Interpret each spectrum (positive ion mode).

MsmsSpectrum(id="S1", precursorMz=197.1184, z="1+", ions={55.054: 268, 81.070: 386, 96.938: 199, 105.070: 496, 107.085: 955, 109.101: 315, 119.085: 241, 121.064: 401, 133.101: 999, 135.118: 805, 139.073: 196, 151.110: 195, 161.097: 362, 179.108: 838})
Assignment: Likely Loliolide, CC1(C)CC(O)CC2(C)OC(=O)C=C12 (C11H16O3, [M+H]+). Likely class: Benzofurans.
Peaks:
55.054: C4H7+
81.070: C6H9+
105.070: C8H9+
107.085: C8H11+
109.101: C8H13+
119.085: C9H11+
121.064: C8H9O+
133.101: C10H13+
135.118: C10H15+
Chance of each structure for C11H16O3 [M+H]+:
Loliolide, CC1(C)CC(O)CC2(C)OC(=O)C=C12 (81%)
other (19%)

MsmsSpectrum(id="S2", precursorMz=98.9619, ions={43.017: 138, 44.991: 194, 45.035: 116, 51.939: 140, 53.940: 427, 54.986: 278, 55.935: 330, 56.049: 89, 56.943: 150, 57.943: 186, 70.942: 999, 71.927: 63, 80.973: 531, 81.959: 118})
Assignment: Likely inorganic or metal-containing ion.

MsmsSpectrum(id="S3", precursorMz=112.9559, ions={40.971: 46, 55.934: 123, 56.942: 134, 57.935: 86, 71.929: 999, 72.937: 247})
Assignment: Likely inorganic or metal-containing ion.

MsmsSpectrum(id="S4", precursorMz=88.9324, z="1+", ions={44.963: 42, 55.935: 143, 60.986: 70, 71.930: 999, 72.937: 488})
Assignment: Likely inorganic or metal-containing ion.

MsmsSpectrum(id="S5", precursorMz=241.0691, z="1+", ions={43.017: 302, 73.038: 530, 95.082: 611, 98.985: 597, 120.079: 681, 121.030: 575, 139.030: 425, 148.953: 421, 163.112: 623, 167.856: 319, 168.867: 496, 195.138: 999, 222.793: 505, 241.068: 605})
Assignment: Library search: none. Formula: undetermined. By mass alone: 43.017 C2H3O+.

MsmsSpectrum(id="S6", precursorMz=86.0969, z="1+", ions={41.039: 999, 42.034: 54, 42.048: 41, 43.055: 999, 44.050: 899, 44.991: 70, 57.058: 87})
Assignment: Likely formula C5H11N ([M+H]+, ion C5H12N+).
Peaks:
41.039: C3H5+
42.034: C2H4N+
43.055: C3H7+
44.050: C2H6N+
Chance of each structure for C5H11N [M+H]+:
1-propylaziridine, CCCN1CC1 (5%)
3-methylbutan-1-imine, CC(C)CC=N (5%)
pentan-2-imine, CCCC(C)=N (4%)
other (86%)

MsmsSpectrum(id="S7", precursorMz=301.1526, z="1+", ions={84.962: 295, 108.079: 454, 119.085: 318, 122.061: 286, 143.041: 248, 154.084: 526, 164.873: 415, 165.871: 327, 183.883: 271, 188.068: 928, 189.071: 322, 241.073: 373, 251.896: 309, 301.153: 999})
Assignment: Best ion formula, uncertain: C15H22N2NaO3+.

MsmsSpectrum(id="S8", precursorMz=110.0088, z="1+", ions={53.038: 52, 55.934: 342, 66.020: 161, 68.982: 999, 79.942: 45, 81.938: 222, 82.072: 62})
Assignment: Likely inorganic or metal-containing ion.

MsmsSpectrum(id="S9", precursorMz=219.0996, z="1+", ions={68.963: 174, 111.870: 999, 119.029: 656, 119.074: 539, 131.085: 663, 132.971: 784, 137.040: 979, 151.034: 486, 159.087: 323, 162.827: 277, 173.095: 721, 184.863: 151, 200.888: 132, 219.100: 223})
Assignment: Ion formula C11H16NaO3+; adduct and structure open. Another ion of the same compound would help confirm this. Much of the strong signal is not assigned to this ion.

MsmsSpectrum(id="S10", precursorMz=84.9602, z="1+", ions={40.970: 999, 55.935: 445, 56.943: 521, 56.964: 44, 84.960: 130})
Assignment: Likely inorganic or metal-containing ion.

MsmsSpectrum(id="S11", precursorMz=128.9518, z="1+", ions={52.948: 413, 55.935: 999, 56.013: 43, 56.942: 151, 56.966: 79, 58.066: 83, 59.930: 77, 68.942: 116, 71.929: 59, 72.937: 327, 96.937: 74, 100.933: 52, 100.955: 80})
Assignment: Likely inorganic or metal-containing ion.

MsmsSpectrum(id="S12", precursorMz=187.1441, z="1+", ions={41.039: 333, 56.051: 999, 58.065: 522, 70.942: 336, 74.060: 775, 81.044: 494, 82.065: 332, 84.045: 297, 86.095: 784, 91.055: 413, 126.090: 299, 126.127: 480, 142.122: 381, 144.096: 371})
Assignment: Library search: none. Formula: undetermined. Precursor loses CH3NO to 142.122. By mass alone: 126.127 C8H16N+, 82.065 C5H8N+, 74.060 C3H8NO+, 58.065 C3H8N+.

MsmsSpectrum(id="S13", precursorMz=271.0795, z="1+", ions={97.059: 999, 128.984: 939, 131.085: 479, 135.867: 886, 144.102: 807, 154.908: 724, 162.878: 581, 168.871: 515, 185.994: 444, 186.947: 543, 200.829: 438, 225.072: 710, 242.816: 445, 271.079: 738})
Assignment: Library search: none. Formula: undetermined.

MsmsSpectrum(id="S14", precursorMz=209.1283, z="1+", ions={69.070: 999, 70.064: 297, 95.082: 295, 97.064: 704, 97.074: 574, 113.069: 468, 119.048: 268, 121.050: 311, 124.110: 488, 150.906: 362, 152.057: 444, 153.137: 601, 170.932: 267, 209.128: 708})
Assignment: Best ion formula, uncertain: C11H17N2O2+. This scan alone may not settle the call.

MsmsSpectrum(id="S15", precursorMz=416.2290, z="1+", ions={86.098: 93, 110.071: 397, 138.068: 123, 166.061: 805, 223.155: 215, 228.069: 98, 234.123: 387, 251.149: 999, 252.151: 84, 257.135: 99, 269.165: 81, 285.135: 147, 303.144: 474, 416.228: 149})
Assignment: Ion formula C21H30N5O4+; adduct and structure open. Likely class: Polypeptides.
Peaks:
110.071: C5H8N3+
138.068: C8H10O2+•
166.061: C7H8N3O2+
223.155: C11H19N4O+
234.123: C12H16N3O2+
269.165: C17H21N2O+
285.135: C15H17N4O2+
303.144: C15H19N4O3+
416.228: precursor

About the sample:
Organism or sample type: Homo sapiens
MS platform: 6545 Q-TOF LC/MS
Study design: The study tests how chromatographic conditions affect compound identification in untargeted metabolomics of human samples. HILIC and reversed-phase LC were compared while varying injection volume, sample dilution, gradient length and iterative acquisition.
Sample metadata: dose: 40 uL injection
Dataset: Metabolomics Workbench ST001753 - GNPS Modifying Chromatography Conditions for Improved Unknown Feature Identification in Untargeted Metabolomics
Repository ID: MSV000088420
